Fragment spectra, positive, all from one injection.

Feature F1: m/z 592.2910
**ABUNDANT (20-100%)** 592.2878 [C29H47NNaO8S+ (precursor)],533.2770,532.2672 [C27H43NNaO6S+ (C2H4O2 lost)],434.3010 [C27H41NNaO2+ (C2H6O6S lost)],255.2103 [C19H27+]
**LESS ABUNDANT (5-20%)** 589.3018,574.2821,534.2689,514.2519,485.2199,454.3321,412.3194,394.3068,345.1884,199.1491 [C12H23S+],182.1177 [C10H16NO2+],164.1100 [C7H18NOS+],161.1340 [C9H21S+],159.1183 [C9H19S+],145.0997 [C11H13+],121.0639 [C8H9O+],105.0697 [C8H9+]
Interpretation: C29H47NNaO8S+; most likely C29H47NO8S as [M+Na]+. No structure assigned. Another ion of the same compound would help confirm this. (p = 0.84). It comes off at 3.0 min.

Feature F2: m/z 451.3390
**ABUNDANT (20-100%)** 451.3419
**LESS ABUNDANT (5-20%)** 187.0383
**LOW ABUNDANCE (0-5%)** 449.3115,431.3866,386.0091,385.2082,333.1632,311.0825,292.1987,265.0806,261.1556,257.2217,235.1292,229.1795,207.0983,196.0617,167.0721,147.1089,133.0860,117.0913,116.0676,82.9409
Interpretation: By mass alone: 133.0860 C6H13O3+, 117.0913 C6H13O2+. Commonly read as 133.0860 (polyethylene glycol unit), though other structures fit. No formula scored well. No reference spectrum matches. It comes off at 8.1 min.

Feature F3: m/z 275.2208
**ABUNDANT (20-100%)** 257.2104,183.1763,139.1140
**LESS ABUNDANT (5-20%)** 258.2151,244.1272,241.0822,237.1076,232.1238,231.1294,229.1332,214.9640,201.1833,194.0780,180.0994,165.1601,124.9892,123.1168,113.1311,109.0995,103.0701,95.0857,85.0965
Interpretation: A weak lead: MG 12:0, C15H30O4, [M+H]+. Some main peaks are unassigned, so the spectrum may be mixed. It comes off at 4.6 min.

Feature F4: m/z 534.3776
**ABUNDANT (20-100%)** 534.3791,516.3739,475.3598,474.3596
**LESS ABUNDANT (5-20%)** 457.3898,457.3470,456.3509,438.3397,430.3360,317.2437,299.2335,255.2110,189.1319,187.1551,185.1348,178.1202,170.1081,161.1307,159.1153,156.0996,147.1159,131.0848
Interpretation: Tentative composition C31H52NO6+. A better scan would help confirm this. It comes off at 3.1 min.

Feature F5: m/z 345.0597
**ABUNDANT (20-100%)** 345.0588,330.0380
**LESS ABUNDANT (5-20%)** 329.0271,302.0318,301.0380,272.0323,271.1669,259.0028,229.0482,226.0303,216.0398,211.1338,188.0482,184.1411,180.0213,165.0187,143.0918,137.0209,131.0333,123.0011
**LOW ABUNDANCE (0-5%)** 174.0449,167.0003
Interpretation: The ion is C17H13O8+. A better scan would help confirm this. It comes off at 3.2 min.

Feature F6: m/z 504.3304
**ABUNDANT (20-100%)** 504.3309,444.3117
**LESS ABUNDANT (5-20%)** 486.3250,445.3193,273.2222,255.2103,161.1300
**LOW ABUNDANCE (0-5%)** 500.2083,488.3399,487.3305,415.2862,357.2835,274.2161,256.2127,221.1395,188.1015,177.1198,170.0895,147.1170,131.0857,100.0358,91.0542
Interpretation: Tentative composition C29H46NO6+. A better scan would help confirm this. It comes off at 3.2 min.

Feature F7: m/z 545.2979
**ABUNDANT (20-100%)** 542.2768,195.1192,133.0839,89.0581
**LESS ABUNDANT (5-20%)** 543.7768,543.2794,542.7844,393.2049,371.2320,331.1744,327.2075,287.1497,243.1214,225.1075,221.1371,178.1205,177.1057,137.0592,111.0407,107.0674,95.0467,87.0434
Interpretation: By mass alone: 87.0434 C4H7O2+. No formula scored well. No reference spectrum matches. It comes off at 2.7 min.

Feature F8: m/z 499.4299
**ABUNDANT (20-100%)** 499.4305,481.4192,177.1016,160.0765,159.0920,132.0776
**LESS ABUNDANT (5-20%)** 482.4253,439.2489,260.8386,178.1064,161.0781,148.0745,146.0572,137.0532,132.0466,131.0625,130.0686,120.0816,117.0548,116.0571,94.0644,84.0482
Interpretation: Neutral losses: H2O to 481.4192. By mass alone: 117.0548 C5H9O3+, 94.0644 C6H8N+. No formula scored well. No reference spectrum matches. It comes off at 8.8 min.

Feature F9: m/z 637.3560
**ABUNDANT (20-100%)** 345.1828 [C24H25O2+],223.1109 [C16H15O+],222.1123 [C12H16NO3+],162.0888
**LESS ABUNDANT (5-20%)** 620.3557 [C35H48N4O6+•],513.2841,470.2516 [C27H36NO6+ (C8H13N3O lost)],383.1975 [C27H27O2+],373.1773 [C25H25O3+],344.1649,330.1558 [C18H22N2O4+•],313.1523 [C18H21N2O3+],271.1398,270.1372,248.1521,216.0963 [C8H14N3O4+],186.0982,183.0865,180.1026,180.0768,153.0847,126.0883
Interpretation: Tentative composition C35H49N4O7+. A better scan would help confirm this. (p = 0.72). It comes off at 3.2 min.

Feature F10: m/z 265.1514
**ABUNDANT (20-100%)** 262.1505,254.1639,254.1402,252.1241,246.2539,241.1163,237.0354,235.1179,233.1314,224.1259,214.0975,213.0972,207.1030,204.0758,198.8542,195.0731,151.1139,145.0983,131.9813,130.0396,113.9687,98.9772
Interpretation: No formula scored well. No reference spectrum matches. It comes off at 3.9 min.

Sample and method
Organism or sample type: Homo sapiens
Instrument: maXis
Clinical group: healthy
Method: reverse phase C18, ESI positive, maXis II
Extract: methanol-water (1:1)
Material: feces
Project: twin study
